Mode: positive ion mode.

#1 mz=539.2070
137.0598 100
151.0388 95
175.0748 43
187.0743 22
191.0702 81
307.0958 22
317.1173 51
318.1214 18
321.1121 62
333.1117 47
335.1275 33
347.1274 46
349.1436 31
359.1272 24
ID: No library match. No confident formula. It comes off at 219 s.

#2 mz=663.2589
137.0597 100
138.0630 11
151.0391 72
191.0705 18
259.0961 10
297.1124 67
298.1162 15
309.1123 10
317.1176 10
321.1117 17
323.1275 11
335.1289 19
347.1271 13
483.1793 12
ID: Tentative composition C40H39O9+. Confidence 0.59. It comes off at 219 s.
Annotated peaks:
  m/z 137.0597 C8H9O2+
  m/z 151.0391 C8H7O3+
  m/z 191.0705 C11H11O3+
  m/z 259.0961 C15H15O4+
  m/z 297.1124 C18H17O4+
  m/z 309.1123 C19H17O4+
  m/z 317.1176 C21H17O3+
  m/z 321.1117 C20H17O4+
  m/z 323.1275 C20H19O4+
  m/z 335.1289 C21H19O4+
  m/z 347.1271 C22H19O4+
  m/z 483.1793 C30H27O6+

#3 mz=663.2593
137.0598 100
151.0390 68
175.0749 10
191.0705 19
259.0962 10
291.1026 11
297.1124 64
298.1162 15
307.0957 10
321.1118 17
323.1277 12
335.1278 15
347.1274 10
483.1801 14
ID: Tentative composition C40H39O9+. Confidence 0.59. It comes off at 220 s.
Annotated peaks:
  m/z 137.0598 C8H9O2+
  m/z 151.0390 C8H7O3+
  m/z 175.0749 C11H11O2+
  m/z 191.0705 C11H11O3+
  m/z 259.0962 C15H15O4+
  m/z 291.1026 C19H15O3+
  m/z 297.1124 C18H17O4+
  m/z 307.0957 C19H15O4+
  m/z 321.1118 C20H17O4+
  m/z 323.1277 C20H19O4+
  m/z 335.1278 C21H19O4+
  m/z 347.1274 C22H19O4+
  m/z 483.1801 C30H27O6+

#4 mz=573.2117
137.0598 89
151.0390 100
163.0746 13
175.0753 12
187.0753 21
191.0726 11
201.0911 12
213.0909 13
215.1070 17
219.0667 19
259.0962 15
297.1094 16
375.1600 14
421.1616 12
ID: Tentative composition C33H33O9+. Confidence 0.75. It comes off at 206 s.
Annotated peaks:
  m/z 137.0598 C8H9O2+
  m/z 151.0390 C8H7O3+
  m/z 163.0746 C10H11O2+
  m/z 175.0753 C11H11O2+
  m/z 187.0753 C12H11O2+
  m/z 201.0911 C13H13O2+
  m/z 213.0909 C14H13O2+
  m/z 215.1070 C14H15O2+
  m/z 259.0962 C15H15O4+
  m/z 375.1600 C24H23O4+

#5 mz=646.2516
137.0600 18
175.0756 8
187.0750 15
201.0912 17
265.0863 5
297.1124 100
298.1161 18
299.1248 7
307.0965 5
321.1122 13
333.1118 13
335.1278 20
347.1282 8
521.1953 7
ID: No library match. No confident formula. By mass alone: 137.0600 C8H9O2+. It comes off at 219 s.

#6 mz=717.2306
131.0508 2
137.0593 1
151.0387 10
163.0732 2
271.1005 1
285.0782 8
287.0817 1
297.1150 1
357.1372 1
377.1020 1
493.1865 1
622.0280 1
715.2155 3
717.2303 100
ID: Composition C40H38NaO11+; not identified further. This ion alone may not settle the call. It comes off at 212 s.

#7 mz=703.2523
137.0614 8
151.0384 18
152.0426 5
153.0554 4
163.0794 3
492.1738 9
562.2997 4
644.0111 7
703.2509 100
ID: Tentative composition C40H40NaO10+. This scan alone may not settle the call. It comes off at 216 s.

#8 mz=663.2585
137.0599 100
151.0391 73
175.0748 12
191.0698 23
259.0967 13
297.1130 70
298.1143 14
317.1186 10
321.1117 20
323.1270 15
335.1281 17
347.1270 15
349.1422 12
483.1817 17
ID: Tentative composition C40H39O9+. Confidence 0.59. It comes off at 217 s.
Annotated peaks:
  m/z 137.0599 C8H9O2+
  m/z 151.0391 C8H7O3+
  m/z 175.0748 C11H11O2+
  m/z 191.0698 C11H11O3+
  m/z 259.0967 C15H15O4+
  m/z 297.1130 C18H17O4+
  m/z 317.1186 C21H17O3+
  m/z 321.1117 C20H17O4+
  m/z 323.1270 C20H19O4+
  m/z 335.1281 C21H19O4+
  m/z 347.1270 C22H19O4+
  m/z 483.1817 C30H27O6+
